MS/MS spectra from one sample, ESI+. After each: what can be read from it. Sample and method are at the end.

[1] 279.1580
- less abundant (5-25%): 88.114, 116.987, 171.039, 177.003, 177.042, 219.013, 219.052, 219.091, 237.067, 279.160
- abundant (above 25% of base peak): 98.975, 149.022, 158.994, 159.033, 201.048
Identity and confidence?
Probably not a sample metabolite as such: calcium adduct ion, CaC10H27N2O4+. (p = 0.73). RT = 5.5 min

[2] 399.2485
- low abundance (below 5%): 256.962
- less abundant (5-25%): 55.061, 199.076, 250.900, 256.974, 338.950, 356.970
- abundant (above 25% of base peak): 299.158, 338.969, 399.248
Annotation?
Best ion formula, uncertain: C18H40O7P+. This scan alone may not settle the call. RT = 5.3 min

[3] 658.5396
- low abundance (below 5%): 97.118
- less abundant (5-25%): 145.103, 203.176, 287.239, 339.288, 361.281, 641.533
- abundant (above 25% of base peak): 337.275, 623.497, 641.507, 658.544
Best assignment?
Likely formula C41H68O5 ([M+NH4]+, ion C41H72NO5+). RT = 7.3 min

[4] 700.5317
- less abundant (5-25%): 559.508 [C37H67O3+]
- abundant (above 25% of base peak): 337.273 [C21H37O3+], 364.259 [C18H39NO4P+], 700.529 [precursor]
What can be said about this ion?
A weak lead: PE O-34:3, C39H74NO7P, [M+H]+. (p = 0.57). RT = 6.8 min

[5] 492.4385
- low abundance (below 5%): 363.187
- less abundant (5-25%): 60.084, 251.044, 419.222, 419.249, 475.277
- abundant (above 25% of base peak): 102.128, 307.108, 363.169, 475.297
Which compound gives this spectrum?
Best ion formula, uncertain: C31H58NO3+. This scan alone may not settle the call. Much of the strong signal is not assigned to this ion. RT = 5.6 min

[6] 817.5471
- less abundant (5-25%): 217.158 [C15H21O+], 260.163, 346.177 [C18H24N3O4+], 632.331 [C36H46N3O7+], 744.458 [C44H62N3O7+ loss of C4H11N]
- abundant (above 25% of base peak): 219.174 [C15H23O+], 564.341 [C33H46N3O5+], 688.394 [C40H54N3O7+], 782.507 [C48H68N3O6+ loss of H2O + NH3], 817.546 [precursor]
Annotation?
Likely formula C48H69N3O7 ([M+NH4]+, ion C48H73N4O7+). Likely class: Benzene and substituted derivatives. (p = 0.74). RT = 5.4 min.
Candidates for C48H69N3O7 [M+NH4]+, with the chance of each: CC(C)(C)c1cc(Cn2c(=O)n(Cc3cc(C(C)(C)C)c(O)c(C(C)(C)C)c3)c(=O)n(C(O)c3cc(C(C)(C)C)c(O)c(C(C)(C)C)c3)c2=O)cc(C(C)(C)C)c1O (in silico) (12%); CC(C)(C)c1cc(Cn2c(=O)n(Cc3cc(C(C)(C)C)c(O)c(C(C)(C)C)c3)c(=O)n(Cc3cc(C(C)(C)C)c(O)c(C(C)(C)CO)c3)c2=O)cc(C(C)(C)C)c1O (in silico) (4%); other (84%)

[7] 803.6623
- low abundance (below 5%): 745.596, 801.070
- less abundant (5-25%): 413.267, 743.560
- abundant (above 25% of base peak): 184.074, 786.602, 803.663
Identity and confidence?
Best ion formula, uncertain: C45H92N2O7P+. RT = 6.9 min

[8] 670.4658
- less abundant (5-25%): 119.086 [C9H11+], 519.363
- abundant (above 25% of base peak): 653.440 [C40H61O7+ loss of NH3], 670.473 [precursor]
Annotation?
Likely formula C40H60O7 ([M+NH4]+, ion C40H64NO7+). (p = 0.78). RT = 5.5 min.
Candidates for C40H60O7 [M+NH4]+, with the chance of each: CCCCCCCCCCCCCCCCCC(=O)OCC(O)C1OC(c2ccc(C)cc2)OC2COC(c3ccc(C)cc3)OC21 (30%); CCCCCCCCCCCCCCCCCC(=O)OCC(O)C1OC(c2ccc(C)c(C)c2)OC2COC(c3ccccc3)OC21 (in silico) (3%); CCCCCCCCCCCCCCCC(=O)OCC(O)C1OC(c2ccc(CC)cc2)OC2COC(c3ccc(CC)cc3)OC21 (in silico) (3%); other (64%)

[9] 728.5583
- low abundance (below 5%): 294.319, 307.305, 339.293 [C24H37N+•], 460.280 [C23H43NO6P+], 726.224
- less abundant (5-25%): 392.291 [C20H43NO4P+], 587.540 [C39H71O3+]
- abundant (above 25% of base peak): 337.274 [C21H37O3+], 728.557 [precursor]
What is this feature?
A weak lead: PE O-36:3, C41H78NO7P, [M+H]+. (p = 0.52). RT = 7.3 min

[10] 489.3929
- less abundant (5-25%): 149.096 [C10H13O+], 177.087, 177.097, 191.141, 219.138 [C14H19O2+], 335.116
- abundant (above 25% of base peak): 429.370 [C29H49O2+ loss of C2H4O2], 489.393 [precursor]
Annotation?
Ion formula C31H53O4+; adduct and structure open. This scan alone may not settle the call. (p = 0.96). RT = 5.8 min

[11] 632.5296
- low abundance (below 5%): 505.871
- less abundant (5-25%): 261.220, 335.259 [C21H35O3+]
- abundant (above 25% of base peak): 337.272 [C21H37O3+], 597.485 [C39H65O4+ loss of H2O + NH3], 615.494, 632.522 [precursor]
Annotation?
Ion formula C39H70NO5+; adduct and structure open. Likely class: Glycerolipids. (p = 1.00). RT = 7.0 min

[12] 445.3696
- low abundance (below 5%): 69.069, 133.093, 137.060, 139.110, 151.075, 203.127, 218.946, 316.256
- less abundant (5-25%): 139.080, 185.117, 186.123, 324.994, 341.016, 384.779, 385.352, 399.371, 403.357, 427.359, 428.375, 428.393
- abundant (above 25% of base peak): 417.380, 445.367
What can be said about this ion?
Ion formula C29H49O3+; adduct and structure open. This scan alone may not settle the call. RT = 6.0 min

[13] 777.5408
- low abundance (below 5%): 184.074 [C5H15NO4P+], 355.070, 371.100, 372.111, 443.244, 446.115, 502.264, 521.307, 637.417 [C31H62N2O9P+], 649.427 [C37H62O7P+], 664.282, 737.436, 759.552, 760.541 [C40H77N2O9P+•], 760.572, 761.588, 775.105
- less abundant (5-25%): 478.329 [C24H49NO6P+], 502.327, 575.500, 758.561
- abundant (above 25% of base peak): 777.541 [precursor]
Annotation?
A weak lead: PS 34:2, C40H74NO10P, [M+NH4]+. This scan alone may not settle the call. (p = 0.57). RT = 6.3 min

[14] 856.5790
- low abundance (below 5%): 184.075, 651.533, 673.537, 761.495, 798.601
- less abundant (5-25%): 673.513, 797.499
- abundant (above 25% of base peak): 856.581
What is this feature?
Likely formula C48H84NO8P ([M+Na]+, ion C48H84NNaO8P+). Likely class: Glycerophospholipids. (p = 0.85). RT = 6.8 min

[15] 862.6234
- less abundant (5-25%): 502.497 [C34H64NO+], 538.520 [C34H68NO3+], 682.564 [C40H76NO7+], 802.546 [C43H78O13+•]
- abundant (above 25% of base peak): 264.269 [C18H34N+], 520.508 [C34H66NO2+], 844.613 [C46H86NO12+ loss of H2O], 862.623 [precursor]
Which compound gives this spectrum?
A weak lead: Hex2Cer 34:1;O2, C46H87NO13, [M+H]+. (p = 0.67). RT = 5.9 min

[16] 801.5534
- less abundant (5-25%): 784.525 [C48H70N3O6+ loss of NH3]
- abundant (above 25% of base peak): 219.174 [C15H23O+], 801.552 [precursor]
Identity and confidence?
[M+NH4]+ of C48H69N3O6; best candidate, uncertain: Irganox 3114, CC(C)(C)c1cc(Cn2c(=O)n(Cc3cc(C(C)(C)C)c(O)c(C(C)(C)C)c3)c(=O)n(Cc3cc(C(C)(C)C)c(O)c(C(C)(C)C)c3)c2=O)cc(C(C)(C)C)c1O. Likely class: Benzene and substituted derivatives. (p = 0.65). RT = 5.7 min.
Candidates for C48H69N3O6 [M+NH4]+, with the chance of each: Irganox 3114, CC(C)(C)c1cc(Cn2c(=O)n(Cc3cc(C(C)(C)C)c(O)c(C(C)(C)C)c3)c(=O)n(Cc3cc(C(C)(C)C)c(O)c(C(C)(C)C)c3)c2=O)cc(C(C)(C)C)c1O (65%); other (35%)

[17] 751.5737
- less abundant (5-25%): 568.505 [C36H67NNaO2+], 692.502 [C38H72NNaO6P+ loss of C3H9N]
- abundant (above 25% of base peak): 751.568 [precursor]
Identity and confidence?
Likely formula C41H81N2O6P ([M+Na]+, ion C41H81N2NaO6P+). Likely class: Sphingolipids. (p = 0.96). RT = 6.1 min

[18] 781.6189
- less abundant (5-25%): 598.556
- abundant (above 25% of base peak): 722.547 [C40H78NNaO6P+ loss of C3H9N], 781.620 [precursor]
Annotation?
Likely formula C43H87N2O6P ([M+Na]+, ion C43H87N2NaO6P+). Likely class: Sphingolipids. (p = 0.95). RT = 7.2 min

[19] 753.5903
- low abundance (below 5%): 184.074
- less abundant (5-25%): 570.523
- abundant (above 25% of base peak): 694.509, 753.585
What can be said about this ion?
Best ion formula, uncertain: C41H83N2NaO6P+. RT = 6.5 min

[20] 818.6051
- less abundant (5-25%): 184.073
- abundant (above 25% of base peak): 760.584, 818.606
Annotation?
Best ion formula, uncertain: C48H85NO7P+. This scan alone may not settle the call. RT = 6.7 min

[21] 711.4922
- abundant (above 25% of base peak): 528.474, 652.467 [C41H64O6+•]
What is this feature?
Best ion formula, uncertain: C42H67N2O7+. Another ion of the same compound would help confirm this. (p = 0.78). RT = 5.5 min

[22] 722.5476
- low abundance (below 5%): 264.266 [C16H35NNa+], 280.261 [C16H35NNaO+], 371.265, 462.800, 638.447, 652.423, 656.434, 682.418, 682.456, 720.198, 720.242
- less abundant (5-25%): 502.497, 520.511 [C34H66NO2+], 693.012
- abundant (above 25% of base peak): 722.549 [precursor]
Identity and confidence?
Best ion formula, uncertain: C40H78NNaO6P+. Another ion of the same compound would help confirm this. (p = 0.69). RT = 5.9 min

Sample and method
Run type: pooled QC
Title: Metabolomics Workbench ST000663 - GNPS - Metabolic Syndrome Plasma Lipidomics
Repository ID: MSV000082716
